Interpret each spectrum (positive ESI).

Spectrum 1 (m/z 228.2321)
m/z 228.2324|100(precursor) 210.1851|1 210.1327|1 210.1126|1 210.0911|1 192.1216|2 192.1022|1 150.1108|1 124.0758|1 85.1013|1(C6H13+) 74.0602|1(C3H8NO+) 71.0857|2(C5H11+) 60.0446|12(C2H6NO+) 58.0654|1(C3H8N+) 57.0701|3(C4H9+)
-> C14H30NO+; most likely C14H29NO as [M+H]+. No structure assigned. RT = 11.4 min.
Candidates for C14H29NO [M+H]+, with the chance of each: N-dodecylacetamide, CCCCCCCCCCCCNC(C)=O (0.28); other (0.72)

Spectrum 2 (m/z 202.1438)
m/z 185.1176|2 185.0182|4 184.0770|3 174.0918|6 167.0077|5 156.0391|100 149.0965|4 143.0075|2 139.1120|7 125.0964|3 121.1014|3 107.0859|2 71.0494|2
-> Tentative composition C10H20NO3+. Much of the strong signal is not assigned to this ion. RT = 11.7 min

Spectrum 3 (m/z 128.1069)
m/z 128.1071|100(precursor) 116.9074|1 111.0805|3(C7H11O+) 111.0442|3 110.0685|2 110.0602|11 100.0758|30(C5H10NO+) 95.0113|1 86.0965|5(C5H12N+) 86.0603|2(C4H8NO+) 84.0810|2(C5H10N+) 83.0856|27(C6H11+) 83.0491|2(C5H7O+) 82.0653|19(C5H8N+) 72.0809|2(C4H10N+) 72.0445|11(C3H6NO+) 71.0493|9(C4H7O+) 70.0653|3(C4H8N+) 69.0699|6(C5H9+) 69.0337|29(C4H5O+) 59.0888|1 58.0654|3(C3H8N+) 58.0290|5(C2H4NO+) 55.0545|8(C4H7+)
-> C7H14NO+; most likely C7H13NO as [M+H]+. No structure assigned. RT = 11.9 min

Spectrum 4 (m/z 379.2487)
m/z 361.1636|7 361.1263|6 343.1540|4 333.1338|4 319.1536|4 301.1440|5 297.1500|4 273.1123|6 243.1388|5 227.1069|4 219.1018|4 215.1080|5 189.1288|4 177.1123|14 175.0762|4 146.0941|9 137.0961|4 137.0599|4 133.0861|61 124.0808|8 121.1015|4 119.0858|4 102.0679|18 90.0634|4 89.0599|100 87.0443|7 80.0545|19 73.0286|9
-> Candidate ion formulas, none certain: C22H35O5+, score 0.52. The first would be C22H34O5 as [M+H]+. If C22H35O5+: peaks explained: 175.0762 C11H11O2+, 137.0961 C9H13O+, 121.1015 C9H13+, 87.0443 C4H7O2+, 73.0286 C3H5O2+. RT = 12.5 min

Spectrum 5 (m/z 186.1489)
m/z 186.1492|53(precursor) 172.0072|7 168.1382|9(C10H18NO+) 167.9695|5 158.1046|16 158.0970|9 158.0599|7 144.0886|6 144.0446|21 133.1012|15(C10H13+) 130.0653|7 126.0915|100(C7H12NO+) 123.1170|42(C9H15+) 102.0915|7(C5H12NO+) 93.0700|8(C7H9+) 88.0758|10(C4H10NO+) 83.0857|14(C6H11+) 57.0701|7(C4H9+)
-> C10H20NO2+; most likely C10H19NO2 as [M+H]+. No structure assigned. RT = 13.4 min

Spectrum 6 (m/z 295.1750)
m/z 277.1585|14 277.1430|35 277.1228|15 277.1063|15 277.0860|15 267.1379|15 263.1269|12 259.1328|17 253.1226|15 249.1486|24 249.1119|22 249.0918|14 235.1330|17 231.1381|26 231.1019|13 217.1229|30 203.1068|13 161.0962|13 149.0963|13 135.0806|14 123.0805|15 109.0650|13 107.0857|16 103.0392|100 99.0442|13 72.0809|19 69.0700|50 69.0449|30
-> Low-mass fragments fit 103.0392 C4H7O3+, 72.0809 C4H10N+, 69.0700 C5H9+, 69.0449 C3H5N2+. RT = 13.5 min

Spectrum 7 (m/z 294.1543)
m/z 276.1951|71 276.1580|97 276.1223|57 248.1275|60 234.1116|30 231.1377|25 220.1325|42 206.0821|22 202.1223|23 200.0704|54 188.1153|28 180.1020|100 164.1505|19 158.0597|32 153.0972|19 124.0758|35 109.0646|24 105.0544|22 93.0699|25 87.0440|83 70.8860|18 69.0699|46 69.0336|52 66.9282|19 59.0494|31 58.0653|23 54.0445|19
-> Tentative composition C12H24NO7+. Another ion of the same compound would help confirm this. RT = 13.7 min

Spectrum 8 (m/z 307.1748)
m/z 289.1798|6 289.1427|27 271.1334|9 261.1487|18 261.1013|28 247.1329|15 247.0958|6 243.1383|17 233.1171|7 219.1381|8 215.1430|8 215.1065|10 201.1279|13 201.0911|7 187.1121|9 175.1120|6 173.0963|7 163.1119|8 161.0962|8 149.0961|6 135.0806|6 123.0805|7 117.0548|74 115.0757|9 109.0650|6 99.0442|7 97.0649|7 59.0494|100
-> Candidate ion formulas, none certain: C14H27O7+, score 0.14. Low-mass fragments fit 117.0548 C5H9O3+, 115.0757 C6H11O2+, 109.0650 C7H9O+, 99.0442 C5H7O2+, 97.0649 C6H9O+, 59.0494 C3H7O+. RT = 13.9 min

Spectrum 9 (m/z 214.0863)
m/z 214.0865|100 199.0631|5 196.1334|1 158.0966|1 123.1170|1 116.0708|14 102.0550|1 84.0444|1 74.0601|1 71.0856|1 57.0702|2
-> Tentative composition C13H12NO2+. RT = 14.0 min

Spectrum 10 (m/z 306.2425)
m/z 306.2429|100(precursor) 288.1583|2 288.1213|2 260.1266|2 214.1804|25(C12H24NO2+) 156.0771|1 126.0914|1 100.0758|1 91.0544|30(C7H7+) 58.0654|6(C3H8N+)
-> C19H32NO2+; most likely C19H32NO2 as [M]+. No structure assigned. RT = 14.1 min.
Candidates, with the chance of each: C[N+](C)(CCCCCCCCCC(=O)O)Cc1ccccc1 as [M]+ (in silico) (0.16); O=C(O)CCCCCCCCCCCNCc1ccccc1 as [M+H]+ (in silico) (0.03); other (0.81)

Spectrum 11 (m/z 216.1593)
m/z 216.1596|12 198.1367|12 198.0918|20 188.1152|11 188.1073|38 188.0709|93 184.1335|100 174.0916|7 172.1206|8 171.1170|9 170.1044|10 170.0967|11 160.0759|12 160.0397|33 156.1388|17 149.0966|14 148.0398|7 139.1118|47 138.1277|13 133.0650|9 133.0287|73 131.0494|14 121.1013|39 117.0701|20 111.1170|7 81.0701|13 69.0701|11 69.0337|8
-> C11H22NO3+; most likely C11H21NO3 as [M+H]+. No structure assigned. RT = 14.2 min

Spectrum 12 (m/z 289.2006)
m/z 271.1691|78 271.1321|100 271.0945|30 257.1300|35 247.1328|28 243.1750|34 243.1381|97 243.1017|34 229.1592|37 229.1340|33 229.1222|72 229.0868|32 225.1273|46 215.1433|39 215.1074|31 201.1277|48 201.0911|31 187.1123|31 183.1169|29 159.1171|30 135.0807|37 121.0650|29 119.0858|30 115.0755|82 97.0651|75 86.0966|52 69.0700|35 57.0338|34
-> Low-mass fragments fit 159.1171 C12H15+, 119.0858 C9H11+, 115.0755 C6H11O2+, 97.0651 C6H9O+, 86.0966 C5H12N+, 69.0700 C5H9+, 57.0338 C3H5O+. Commonly read as 86.0966 (leucine or isoleucine immonium), though other structures fit. RT = 14.6 min

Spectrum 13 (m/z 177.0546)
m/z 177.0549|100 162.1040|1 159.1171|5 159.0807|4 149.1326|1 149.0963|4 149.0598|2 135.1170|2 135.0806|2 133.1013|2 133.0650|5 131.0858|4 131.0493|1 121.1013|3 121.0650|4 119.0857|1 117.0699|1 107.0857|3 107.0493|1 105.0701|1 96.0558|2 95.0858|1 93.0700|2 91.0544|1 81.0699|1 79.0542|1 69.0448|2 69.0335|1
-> Tentative composition C10H9O3+. RT = 14.7 min

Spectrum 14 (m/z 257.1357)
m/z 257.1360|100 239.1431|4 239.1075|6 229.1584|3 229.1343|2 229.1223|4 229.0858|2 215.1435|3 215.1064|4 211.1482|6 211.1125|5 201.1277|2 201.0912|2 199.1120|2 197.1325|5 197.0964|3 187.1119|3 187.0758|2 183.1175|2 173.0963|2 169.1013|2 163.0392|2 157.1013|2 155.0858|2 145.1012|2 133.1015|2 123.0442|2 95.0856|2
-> Low-mass fragments fit 169.1013 C13H13+, 157.1013 C12H13+, 155.0858 C12H11+, 145.1012 C11H13+, 133.1015 C10H13+, 95.0856 C7H11+. RT = 14.7 min

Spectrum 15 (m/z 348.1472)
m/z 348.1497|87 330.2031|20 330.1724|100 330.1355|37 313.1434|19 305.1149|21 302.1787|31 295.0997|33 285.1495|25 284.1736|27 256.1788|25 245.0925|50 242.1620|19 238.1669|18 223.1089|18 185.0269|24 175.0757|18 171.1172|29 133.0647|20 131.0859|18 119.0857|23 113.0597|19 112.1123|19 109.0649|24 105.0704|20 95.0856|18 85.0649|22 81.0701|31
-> Low-mass fragments fit 171.1172 C13H15+, 131.0859 C10H11+, 119.0857 C9H11+, 113.0597 C6H9O2+, 112.1123 C7H14N+, 109.0649 C7H9O+, 105.0704 C8H9+, 95.0856 C7H11+, 85.0649 C5H9O+, 81.0701 C6H9+. RT = 14.8 min

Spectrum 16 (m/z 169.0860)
m/z 169.0861|100(precursor) 155.0705|2(C8H11O3+) 154.0778|3 151.1122|3 151.0756|4(C9H11O2+) 141.0910|4(C8H13O2+) 141.0699|5 141.0548|2(C7H9O3+) 137.0597|2(C8H9O2+) 136.9897|5 127.0755|3(C7H11O2+) 123.1168|4 123.0806|8(C8H11O+) 122.9740|3 118.9790|4 113.0600|2(C6H9O2+) 111.0807|2(C7H11O+) 111.0441|2(C6H7O2+) 109.1015|3 109.0649|11(C7H9O+) 105.0700|1(C8H9+) 104.9636|6 99.0441|2(C5H7O2+) 95.0856|3(C7H11+) 93.0701|2(C7H9+) 81.0700|6(C6H9+) 71.0492|2(C4H7O+) 69.0336|1(C4H5O+)
-> C9H13O3+; most likely C9H12O3 as [M+H]+. No structure assigned. RT = 15.0 min.
Candidates for C9H12O3 [M+H]+, with the chance of each: methylhexahydrophthalic anhydride, CC12CCCCC1C(=O)OC2=O (0.14); Salinilactone E, CC(C)C(=O)C12CC1COC2=O (0.08); CC12CCC(=O)C1CC(=O)OC2 (0.05); other (0.73)

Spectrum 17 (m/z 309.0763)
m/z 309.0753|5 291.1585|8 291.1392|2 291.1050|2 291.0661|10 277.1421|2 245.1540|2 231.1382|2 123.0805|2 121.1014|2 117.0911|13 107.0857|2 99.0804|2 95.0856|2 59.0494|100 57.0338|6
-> Candidate ion formulas, none certain: C18H13O5+, score 0.89. If C18H13O5+: assigned ions: 291.0661 C18H11O4+, 57.0338 C3H5O+. RT = 15.1 min

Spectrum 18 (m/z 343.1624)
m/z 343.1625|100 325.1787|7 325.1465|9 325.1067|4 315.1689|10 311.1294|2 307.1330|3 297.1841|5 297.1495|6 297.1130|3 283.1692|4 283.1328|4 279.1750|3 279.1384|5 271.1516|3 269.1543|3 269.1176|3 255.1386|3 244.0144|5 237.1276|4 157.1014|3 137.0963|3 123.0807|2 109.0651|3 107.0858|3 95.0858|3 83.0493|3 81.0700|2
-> The ion is C17H24N2NaO4+. Another ion of the same compound would help confirm this. RT = 15.3 min

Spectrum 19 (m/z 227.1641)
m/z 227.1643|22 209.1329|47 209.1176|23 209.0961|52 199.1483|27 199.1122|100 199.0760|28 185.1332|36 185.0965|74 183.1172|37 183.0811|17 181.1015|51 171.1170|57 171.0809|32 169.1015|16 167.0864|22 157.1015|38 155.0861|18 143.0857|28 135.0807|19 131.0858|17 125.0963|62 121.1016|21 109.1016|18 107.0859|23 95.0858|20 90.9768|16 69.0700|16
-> C13H23O3+; most likely C13H22O3 as [M+H]+. No structure assigned. RT = 15.3 min

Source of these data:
Acquired on: Q Exactive HF
Method: LC-HRMS Q Exactive HF, positive mode
Material: river surface water
Extract: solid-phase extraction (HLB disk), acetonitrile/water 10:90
Setting: river, Luxembourg monitoring
Title: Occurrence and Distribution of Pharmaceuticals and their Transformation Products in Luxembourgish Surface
